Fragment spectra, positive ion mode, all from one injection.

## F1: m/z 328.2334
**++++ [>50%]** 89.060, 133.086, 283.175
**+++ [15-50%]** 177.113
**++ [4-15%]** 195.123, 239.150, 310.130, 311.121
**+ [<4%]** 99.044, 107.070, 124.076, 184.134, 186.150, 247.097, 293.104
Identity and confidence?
Low-mass fragments fit 89.060 C4H9O2+. Retention 171 s.

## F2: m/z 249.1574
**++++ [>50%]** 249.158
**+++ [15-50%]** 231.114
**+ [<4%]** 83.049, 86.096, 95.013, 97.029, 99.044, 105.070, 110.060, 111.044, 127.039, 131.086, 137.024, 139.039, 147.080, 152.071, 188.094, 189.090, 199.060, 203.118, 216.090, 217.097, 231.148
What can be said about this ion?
Low-mass fragments fit 97.029 C5H5O2+. Retention 170 s.

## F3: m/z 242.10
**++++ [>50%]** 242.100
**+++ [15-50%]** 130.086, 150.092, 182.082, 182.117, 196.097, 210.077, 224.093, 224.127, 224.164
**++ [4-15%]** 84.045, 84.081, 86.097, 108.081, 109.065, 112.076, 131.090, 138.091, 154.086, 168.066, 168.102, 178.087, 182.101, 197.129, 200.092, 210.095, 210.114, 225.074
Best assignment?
Low-mass fragments fit 168.066 C8H10NO3+, 130.086 C6H12NO2+, 112.076 C6H10NO+, 86.097 C5H12N+, 84.081 C5H10N+, 84.045 C4H6NO+. Retention 173 s.

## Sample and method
Source given for the study: environmental samples
Acquired on: Q Exactive
Study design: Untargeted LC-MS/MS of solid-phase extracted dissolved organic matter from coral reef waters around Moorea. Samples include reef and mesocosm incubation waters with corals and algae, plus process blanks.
Extract: solid-phase extraction (PPL)
Setting: coral reef, Moorea
Material: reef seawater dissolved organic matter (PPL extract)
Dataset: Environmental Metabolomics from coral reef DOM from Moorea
